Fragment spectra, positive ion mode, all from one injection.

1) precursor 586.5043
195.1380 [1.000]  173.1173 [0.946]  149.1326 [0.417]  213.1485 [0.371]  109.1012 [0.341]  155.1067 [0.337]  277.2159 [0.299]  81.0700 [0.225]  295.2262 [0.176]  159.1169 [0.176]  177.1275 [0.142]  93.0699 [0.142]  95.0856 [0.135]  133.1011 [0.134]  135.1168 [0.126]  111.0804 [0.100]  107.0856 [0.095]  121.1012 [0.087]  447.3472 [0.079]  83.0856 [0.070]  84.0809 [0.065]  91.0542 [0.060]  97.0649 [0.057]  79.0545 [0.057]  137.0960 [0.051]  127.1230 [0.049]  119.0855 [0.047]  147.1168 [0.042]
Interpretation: Likely formula C34H64O6 ([M+NH4]+, ion C34H68NO6+). A better scan would help confirm this. Elutes at 6.2 min.
Peak formulas, by exact mass: 79.0545: C6H7+ | 81.0700: C6H9+ | 83.0856: C6H11+ | 91.0542: C7H7+ | 93.0699: C7H9+ | 95.0856: C7H11+ | 97.0649: C6H9O+ | 107.0856: C8H11+ | 109.1012: C8H13+ | 111.0804: C7H11O+ | 119.0855: C9H11+ | 121.1012: C9H13+ | 133.1011: C10H13+ | 135.1168: C10H15+ | 137.0960: C9H13O+ | 147.1168: C11H15+ | 149.1326: C11H17+ | 155.1067: C9H15O2+ | 159.1169: C12H15+ | 173.1173: C9H17O3+ | 177.1275: C12H17O+ | 195.1380: C12H19O2+ | 213.1485: C12H21O3+ | 277.2159: C18H29O2+ | 295.2262: C18H31O3+

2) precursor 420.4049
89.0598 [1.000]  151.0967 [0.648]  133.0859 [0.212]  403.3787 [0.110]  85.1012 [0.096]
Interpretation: [M+NH4]+ of C24H50O4; a weak lead is 2-[2-(2-octadecoxyethoxy)ethoxy]ethanol, CCCCCCCCCCCCCCCCCCOCCOCCOCCO or something close to it. Likely class: Organooxygen compounds. Elutes at 6.2 min.
Peak formulas, by exact mass: 85.1012: C6H13+ | 151.0967: C6H15O4+ | 403.3787: C24H51O4+ (NH3 lost)
Chance of each structure for C24H50O4 [M+NH4]+: 66% 2-[2-(2-octadecoxyethoxy)ethoxy]ethanol, CCCCCCCCCCCCCCCCCCOCCOCCOCCO | 3% CC(C)CCCCCCCCCCCCCCCOCCOCCOCCO (in silico) | 31% none of these

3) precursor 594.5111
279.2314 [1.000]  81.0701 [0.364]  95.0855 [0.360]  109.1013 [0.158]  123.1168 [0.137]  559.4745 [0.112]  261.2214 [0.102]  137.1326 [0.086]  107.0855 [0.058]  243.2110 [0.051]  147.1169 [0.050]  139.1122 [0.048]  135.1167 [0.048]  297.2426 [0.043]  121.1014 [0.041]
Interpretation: Ion formula probably C36H68NO5+. Elutes at 6.2 min.
Peak formulas, by exact mass: 81.0701: C6H9+ | 95.0855: C7H11+ | 107.0855: C8H11+ | 109.1013: C8H13+ | 121.1014: C9H13+ | 123.1168: C9H15+ | 135.1167: C10H15+ | 137.1326: C10H17+ | 139.1122: C9H15O+ | 147.1169: C11H15+ | 243.2110: C18H27+ | 261.2214: C18H29O+ | 279.2314: C18H31O2+ | 297.2426: C18H33O3+ | 559.4745: C36H63O4+ (H2O + NH3 lost)

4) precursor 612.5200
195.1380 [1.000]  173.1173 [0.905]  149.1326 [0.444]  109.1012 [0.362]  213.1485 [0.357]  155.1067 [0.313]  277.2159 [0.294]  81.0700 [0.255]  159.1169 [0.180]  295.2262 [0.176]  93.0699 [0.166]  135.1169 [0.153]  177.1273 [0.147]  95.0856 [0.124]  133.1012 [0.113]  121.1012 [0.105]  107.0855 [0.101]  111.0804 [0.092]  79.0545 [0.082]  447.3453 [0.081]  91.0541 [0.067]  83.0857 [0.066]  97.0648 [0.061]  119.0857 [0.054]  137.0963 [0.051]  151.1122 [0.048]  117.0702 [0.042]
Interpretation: Ion formula probably C36H70NO6+. Elutes at 6.2 min.
Peak formulas, by exact mass: 79.0545: C6H7+ | 81.0700: C6H9+ | 83.0857: C6H11+ | 91.0541: C7H7+ | 93.0699: C7H9+ | 95.0856: C7H11+ | 97.0648: C6H9O+ | 107.0855: C8H11+ | 109.1012: C8H13+ | 111.0804: C7H11O+ | 117.0702: C9H9+ | 119.0857: C9H11+ | 121.1012: C9H13+ | 133.1012: C10H13+ | 135.1169: C10H15+ | 137.0963: C9H13O+ | 149.1326: C11H17+ | 151.1122: C10H15O+ | 155.1067: C9H15O2+ | 159.1169: C12H15+ | 173.1173: C9H17O3+ | 177.1273: C12H17O+ | 195.1380: C12H19O2+ | 213.1485: C12H21O3+ | 277.2159: C18H29O2+ | 295.2262: C18H31O3+

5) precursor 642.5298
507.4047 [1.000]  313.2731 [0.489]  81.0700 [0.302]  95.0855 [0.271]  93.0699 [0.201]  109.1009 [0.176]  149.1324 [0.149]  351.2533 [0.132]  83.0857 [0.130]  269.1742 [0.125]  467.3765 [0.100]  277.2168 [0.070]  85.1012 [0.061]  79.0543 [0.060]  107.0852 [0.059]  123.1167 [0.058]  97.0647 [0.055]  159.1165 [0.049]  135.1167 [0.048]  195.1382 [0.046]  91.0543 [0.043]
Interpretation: Ion formula probably C37H72NO7+. Elutes at 6.3 min.
Peak formulas, by exact mass: 79.0543: C6H7+ | 81.0700: C6H9+ | 83.0857: C6H11+ | 85.1012: C6H13+ | 91.0543: C7H7+ | 93.0699: C7H9+ | 95.0855: C7H11+ | 97.0647: C6H9O+ | 107.0852: C8H11+ | 109.1009: C8H13+ | 123.1167: C9H15+ | 135.1167: C10H15+ | 149.1324: C11H17+ | 159.1165: C12H15+ | 195.1382: C12H19O2+ | 269.1742: C15H25O4+ | 277.2168: C18H29O2+ | 313.2731: C19H37O3+ | 351.2533: C21H35O4+

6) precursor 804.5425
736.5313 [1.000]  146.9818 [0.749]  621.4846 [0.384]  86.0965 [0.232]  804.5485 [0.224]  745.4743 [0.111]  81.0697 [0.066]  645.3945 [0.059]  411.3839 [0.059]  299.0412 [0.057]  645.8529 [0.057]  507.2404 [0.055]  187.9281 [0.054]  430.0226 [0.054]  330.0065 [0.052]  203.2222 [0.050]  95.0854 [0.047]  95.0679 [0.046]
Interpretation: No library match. Formula: undetermined. Fragments with one fitting formula: 86.0965 C5H12N+, 81.0697 C6H9+. Commonly read as 86.0965 (leucine or isoleucine immonium), though other structures fit. Elutes at 6.3 min.

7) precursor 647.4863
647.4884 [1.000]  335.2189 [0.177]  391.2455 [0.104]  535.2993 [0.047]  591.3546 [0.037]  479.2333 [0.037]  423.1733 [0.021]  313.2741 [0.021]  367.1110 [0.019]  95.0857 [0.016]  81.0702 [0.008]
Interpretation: Ion formula probably C37H68NaO7+. A better scan would help confirm this. Elutes at 6.3 min.
Peak formulas, by exact mass: 81.0702: C6H9+ | 95.0857: C7H11+ | 313.2741: C19H37O3+ | 335.2189: C18H32NaO4+ | 391.2455: C21H36NaO5+ | 647.4884: C37H68NaO7+ precursor

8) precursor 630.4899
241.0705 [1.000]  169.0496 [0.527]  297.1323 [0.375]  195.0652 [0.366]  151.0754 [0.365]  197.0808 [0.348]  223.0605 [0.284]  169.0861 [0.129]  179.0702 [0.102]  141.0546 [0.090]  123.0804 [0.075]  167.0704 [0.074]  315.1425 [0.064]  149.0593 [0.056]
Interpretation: Likely formula C35H64O8 ([M+NH4]+, ion C35H68NO8+). Elutes at 6.4 min.
Peak formulas, by exact mass: 123.0804: C8H11O+ | 141.0546: C7H9O3+ | 149.0593: C9H9O2+ | 151.0754: C9H11O2+ | 167.0704: C9H11O3+ | 169.0496: C8H9O4+ | 169.0861: C9H13O3+ | 179.0702: C10H11O3+ | 195.0652: C10H11O4+ | 197.0808: C10H13O4+ | 223.0605: C11H11O5+ | 241.0705: C11H13O6+ | 297.1323: C15H21O6+ | 315.1425: C15H23O7+

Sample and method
Organism or sample type: Zea mays
MS platform: Q-Exactive
Preparation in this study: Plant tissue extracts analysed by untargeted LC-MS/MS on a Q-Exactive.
Run details: time: time point T1; treatment: uninoculated control; material: seed
Study: Corn Time Laps II
Accession: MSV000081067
